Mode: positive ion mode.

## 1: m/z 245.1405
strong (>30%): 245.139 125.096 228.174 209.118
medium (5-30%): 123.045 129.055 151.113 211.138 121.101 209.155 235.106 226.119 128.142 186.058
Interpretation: Tentative composition C12H21O5+. Elutes at 172 s.

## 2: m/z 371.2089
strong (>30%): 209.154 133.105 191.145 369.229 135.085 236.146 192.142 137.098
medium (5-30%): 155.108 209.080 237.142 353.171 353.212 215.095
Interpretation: Tentative composition C19H31O7+. A better scan would help confirm this. Much of the strong signal is not assigned to this ion. Elutes at 181 s.

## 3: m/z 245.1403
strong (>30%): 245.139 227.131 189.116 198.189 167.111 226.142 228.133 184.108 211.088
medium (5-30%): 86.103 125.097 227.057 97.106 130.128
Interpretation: Tentative composition C12H21O5+. A better scan would help confirm this. Much of the strong signal is not assigned to this ion. Elutes at 182 s.

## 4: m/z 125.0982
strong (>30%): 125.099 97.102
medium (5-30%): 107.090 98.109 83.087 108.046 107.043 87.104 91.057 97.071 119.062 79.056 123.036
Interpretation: Composition C8H13O+; not identified further. A better scan would help confirm this. Elutes at 185 s.

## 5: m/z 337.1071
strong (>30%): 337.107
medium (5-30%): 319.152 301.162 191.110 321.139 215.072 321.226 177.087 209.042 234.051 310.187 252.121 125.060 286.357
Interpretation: Tentative composition C18H18NaO5+. A better scan would help confirm this. Elutes at 186 s.

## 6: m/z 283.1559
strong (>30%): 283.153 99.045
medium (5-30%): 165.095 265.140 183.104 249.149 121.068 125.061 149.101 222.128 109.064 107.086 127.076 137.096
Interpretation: Losses from the precursor: C6H10O4 to 137.096. Elutes at 186 s.

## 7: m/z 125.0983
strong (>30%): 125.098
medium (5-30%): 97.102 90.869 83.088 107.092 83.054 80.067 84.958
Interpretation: Composition C8H13O+; not identified further. A better scan would help confirm this. Elutes at 187 s.

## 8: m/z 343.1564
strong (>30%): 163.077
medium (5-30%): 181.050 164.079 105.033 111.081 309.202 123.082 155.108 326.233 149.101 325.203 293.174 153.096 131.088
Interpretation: [M+H]+ of C20H22O5; probably Di(propylene glycol) dibenzoate, CC(COCC(C)OC(=O)c1ccccc1)OC(=O)c1ccccc1 or a near isomer. Estimated probability 0.74. Elutes at 188 s.
Peak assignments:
- 105.033 C7H5O+
- 111.081 C7H11O+
- 123.082 C8H11O+
- 131.088 C10H11+
- 155.108 C9H15O2+ (loss of C11H8O3)
- 163.077 C10H11O2+ (loss of C10H12O3)
- 181.050 C9H9O4+ (loss of C11H14O)
Candidates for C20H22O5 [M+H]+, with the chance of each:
- Di(propylene glycol) dibenzoate, CC(COCC(C)OC(=O)c1ccccc1)OC(=O)c1ccccc1, p=43%
- something else, p=57%

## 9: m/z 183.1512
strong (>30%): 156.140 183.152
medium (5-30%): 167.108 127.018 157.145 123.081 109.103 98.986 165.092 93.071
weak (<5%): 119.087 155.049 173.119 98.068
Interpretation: Ion C10H19N2O+, likely [M+H]+ of C10H18N2O; structure open. A better scan would help confirm this. Estimated probability 0.92. Elutes at 189 s.
Peak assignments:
- 93.071 C7H9+ (loss of C3H10N2O)
- 109.103 C8H13+ (loss of C2H6N2O)
- 119.087 C9H11+ (loss of CH8N2O)
- 123.081 C8H11O+ (loss of C2H8N2)
- 156.140 C9H18NO+ (loss of HCN)
- 183.152 C10H19N2O+ (precursor)

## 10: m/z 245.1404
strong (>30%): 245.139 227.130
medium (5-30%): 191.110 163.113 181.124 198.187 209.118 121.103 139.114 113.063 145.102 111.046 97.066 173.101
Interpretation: Tentative composition C12H21O5+. Estimated probability 0.67. Elutes at 189 s.
Peak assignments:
- 97.066 C6H9O+ (loss of C6H12O4)
- 111.046 C6H7O2+ (loss of C6H14O3)
- 121.103 C9H13+ (loss of C3H8O5)
- 139.114 C9H15O+ (loss of C3H6O4)
- 145.102 C11H13+ (loss of CH8O5)
- 163.113 C11H15O+ (loss of CH6O4)
- 181.124 C11H17O2+ (loss of CH2O2 + H2O)
- 191.110 C12H15O2+ (loss of 3 H2O)
- 209.118 C12H17O3+ (loss of 2 H2O)
- 227.130 C12H19O4+ (loss of H2O)
- 245.139 C12H21O5+ (precursor)
Candidates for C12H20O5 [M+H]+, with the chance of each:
- 6-Oxododecanedioic acid, O=C(O)CCCCCC(=O)CCCCC(=O)O, p=6%
- 4-Oxododecanedioic acid, O=C(O)CCCCCCCC(=O)CCC(=O)O, p=5%
- something else, p=89%

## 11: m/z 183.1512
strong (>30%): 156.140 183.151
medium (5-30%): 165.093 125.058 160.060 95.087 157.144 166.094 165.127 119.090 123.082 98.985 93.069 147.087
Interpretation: Ion C10H19N2O+, likely [M+H]+ of C10H18N2O; structure open. A better scan would help confirm this. Estimated probability 0.92. Elutes at 190 s.
Peak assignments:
- 95.087 C7H11+ (loss of C3H8N2O)
- 123.082 C8H11O+ (loss of C2H8N2)
- 156.140 C9H18NO+ (loss of HCN)
- 183.151 C10H19N2O+ (precursor)

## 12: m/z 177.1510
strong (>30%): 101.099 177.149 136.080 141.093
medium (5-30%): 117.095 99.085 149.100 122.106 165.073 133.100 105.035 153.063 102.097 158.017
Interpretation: Fragments with one fitting formula: 101.099 C6H13O+. Elutes at 191 s.

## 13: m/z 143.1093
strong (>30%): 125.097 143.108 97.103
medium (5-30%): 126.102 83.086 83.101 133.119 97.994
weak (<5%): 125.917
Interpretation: Losses from the precursor: CH2O2 to 97.103. Fragments with one fitting formula: 97.103 C7H13+. Elutes at 198 s.

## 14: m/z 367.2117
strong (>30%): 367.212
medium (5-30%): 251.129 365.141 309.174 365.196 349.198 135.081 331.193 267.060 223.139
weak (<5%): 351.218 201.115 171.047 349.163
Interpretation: Tentative composition C18H32NaO6+. This ion alone may not settle the call. Elutes at 200 s.

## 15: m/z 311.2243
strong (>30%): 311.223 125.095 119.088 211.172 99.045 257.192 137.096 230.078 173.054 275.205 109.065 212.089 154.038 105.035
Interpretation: Tentative composition C18H31O4+. A better scan would help confirm this. Elutes at 201 s.

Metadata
Organism or sample type: Homo sapiens
MS platform: maXis
Preparation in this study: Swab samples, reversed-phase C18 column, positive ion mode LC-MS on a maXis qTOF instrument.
Method: C18 column, positive mode, maXis
Material: swab, mouth
Project: Surferbiome Morocco
MassIVE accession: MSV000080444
